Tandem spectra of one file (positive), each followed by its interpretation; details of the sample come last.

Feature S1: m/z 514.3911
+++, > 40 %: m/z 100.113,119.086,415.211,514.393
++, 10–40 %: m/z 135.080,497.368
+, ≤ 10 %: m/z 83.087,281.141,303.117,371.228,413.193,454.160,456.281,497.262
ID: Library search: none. Formula: undetermined. By mass alone: 119.086 C9H11+, 100.113 C6H14N+. tR 0.9 min.

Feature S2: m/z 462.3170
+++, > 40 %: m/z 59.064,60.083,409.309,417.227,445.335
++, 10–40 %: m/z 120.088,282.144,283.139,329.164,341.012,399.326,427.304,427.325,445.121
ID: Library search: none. Formula: undetermined. tR 1.4 min.

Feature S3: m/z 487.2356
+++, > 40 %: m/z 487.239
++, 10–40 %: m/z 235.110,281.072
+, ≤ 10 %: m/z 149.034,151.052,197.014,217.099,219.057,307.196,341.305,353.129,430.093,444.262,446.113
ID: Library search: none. Tentative formulas, best first: C24H41O6P2+ 0.11. tR 2.2 min.

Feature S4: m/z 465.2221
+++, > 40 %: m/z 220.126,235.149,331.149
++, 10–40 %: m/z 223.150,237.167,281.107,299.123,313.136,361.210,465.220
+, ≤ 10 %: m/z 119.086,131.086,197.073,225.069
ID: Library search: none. Formula: undetermined. By mass alone: 131.086 C10H11+, 119.086 C9H11+. tR 2.4 min.

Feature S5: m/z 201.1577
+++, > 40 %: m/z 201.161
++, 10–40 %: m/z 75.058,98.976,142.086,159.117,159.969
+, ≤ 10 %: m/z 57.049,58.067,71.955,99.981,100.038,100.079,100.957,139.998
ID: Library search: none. Formula: undetermined. Losses from the precursor: C3H9N to 142.086. tR 2.8 min.

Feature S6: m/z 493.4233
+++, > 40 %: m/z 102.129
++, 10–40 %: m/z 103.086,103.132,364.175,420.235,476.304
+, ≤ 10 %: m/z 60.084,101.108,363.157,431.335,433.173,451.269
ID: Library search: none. Formula: undetermined. By mass alone: 103.086 C4H11N2O+, 102.129 C6H16N+. tR 3.4 min.

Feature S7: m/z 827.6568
+++, > 40 %: m/z 391.285,425.324,436.341,437.348 [C23H49O7+]
++, 10–40 %: m/z 149.023 [C8H5O3+],392.289,437.198,827.664 [C46H92NaO10+ (precursor)]
+, ≤ 10 %: m/z 184.075,279.158,391.306 [C21H43O6+],413.256 [C22H37O7+],437.306,809.494
ID: Ion C46H92NaO10+, likely [2M+Na]+ of C23H46O5; structure open. This ion alone may not settle the call. tR 3.5 min.

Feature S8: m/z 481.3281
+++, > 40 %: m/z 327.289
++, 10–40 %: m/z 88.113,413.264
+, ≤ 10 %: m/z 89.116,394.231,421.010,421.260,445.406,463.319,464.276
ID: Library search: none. Tentative formulas, best first: C26H45N2O6+ 0.51. Top candidate: [M+H]+ of C26H44N2O6. Under C26H45N2O6+: assigned ions: 463.319 C26H43N2O5+, 421.260 C24H37O6+, 413.264 C21H37N2O6+, 327.289 C20H39O3+. tR 3.8 min.

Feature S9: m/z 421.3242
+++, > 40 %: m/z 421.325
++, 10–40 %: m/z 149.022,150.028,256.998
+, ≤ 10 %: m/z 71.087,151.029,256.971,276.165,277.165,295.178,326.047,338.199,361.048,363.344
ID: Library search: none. Formula: undetermined. By mass alone: 71.087 C5H11+. tR 4.8 min.

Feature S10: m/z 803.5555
+++, > 40 %: m/z 413.266,785.590,803.566
++, 10–40 %: m/z 184.072 [C9H12O4+•],702.554,713.485 [C38H70N2O8P+ (loss of C4H10O2)]
+, ≤ 10 %: m/z 185.076,301.138,540.477 [C36H62NO2+],664.467,701.556,703.572,723.532,723.556
ID: Tentatively the lipid PC 34:4;O2 (C42H76NO10P, [M+NH4]+). tR 5.2 min.

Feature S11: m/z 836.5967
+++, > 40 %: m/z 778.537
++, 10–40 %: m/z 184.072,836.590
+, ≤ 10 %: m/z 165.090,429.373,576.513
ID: Tentatively the lipid Hex2Cer 32:1;O2 (C44H83NO13, [M+H]+). The selected precursor is its M+2 isotope peak. tR 5.2 min.

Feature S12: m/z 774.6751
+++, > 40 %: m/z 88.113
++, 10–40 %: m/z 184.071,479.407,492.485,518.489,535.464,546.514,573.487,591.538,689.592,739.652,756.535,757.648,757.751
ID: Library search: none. Formula: undetermined. Losses from the precursor: NH3 to 757.648. By mass alone: 88.113 C5H14N+. tR 9.4 min.

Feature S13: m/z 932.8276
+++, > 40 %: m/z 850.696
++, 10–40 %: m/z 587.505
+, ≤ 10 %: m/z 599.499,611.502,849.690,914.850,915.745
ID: Tentative composition C58H110NO7+. This ion alone may not settle the call. tR 9.9 min.

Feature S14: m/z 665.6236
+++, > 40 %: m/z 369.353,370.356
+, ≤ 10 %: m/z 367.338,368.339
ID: Composition C46H81O2+; not identified further. tR 10.5 min.

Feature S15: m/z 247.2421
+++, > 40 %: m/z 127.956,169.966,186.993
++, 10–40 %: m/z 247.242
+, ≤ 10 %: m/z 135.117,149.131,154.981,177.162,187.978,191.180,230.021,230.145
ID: Tentative composition C18H31+. This spectrum alone may not be enough to confirm it. Much of the strong signal is not assigned to this ion. tR 10.9 min.

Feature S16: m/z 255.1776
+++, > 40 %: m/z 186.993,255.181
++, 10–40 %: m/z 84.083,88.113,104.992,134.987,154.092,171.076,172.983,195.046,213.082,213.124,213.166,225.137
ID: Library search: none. Formula: undetermined. tR 12.0 min.

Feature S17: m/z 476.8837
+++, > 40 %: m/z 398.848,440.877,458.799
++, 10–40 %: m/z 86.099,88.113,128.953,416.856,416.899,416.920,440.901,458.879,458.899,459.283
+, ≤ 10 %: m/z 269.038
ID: Reads as inorganic or metal-containing ion. tR 12.4 min.

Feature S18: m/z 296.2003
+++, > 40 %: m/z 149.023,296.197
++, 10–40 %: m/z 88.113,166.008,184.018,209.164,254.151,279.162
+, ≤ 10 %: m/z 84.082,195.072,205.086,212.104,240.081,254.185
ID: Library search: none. Formula: undetermined. By mass alone: 88.113 C5H14N+. tR 15.5 min.

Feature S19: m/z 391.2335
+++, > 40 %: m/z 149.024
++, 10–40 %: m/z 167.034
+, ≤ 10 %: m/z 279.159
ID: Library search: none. Tentative formulas, best first: C20H31N4O4+ 0.21. tR 16.8 min.

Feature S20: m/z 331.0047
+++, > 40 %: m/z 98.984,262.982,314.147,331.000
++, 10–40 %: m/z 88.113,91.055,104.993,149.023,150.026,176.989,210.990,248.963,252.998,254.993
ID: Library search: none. Formula: undetermined. By mass alone: 91.055 C7H7+, 88.113 C5H14N+. tR 17.8 min.

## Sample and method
Run type: pooled QC
Method: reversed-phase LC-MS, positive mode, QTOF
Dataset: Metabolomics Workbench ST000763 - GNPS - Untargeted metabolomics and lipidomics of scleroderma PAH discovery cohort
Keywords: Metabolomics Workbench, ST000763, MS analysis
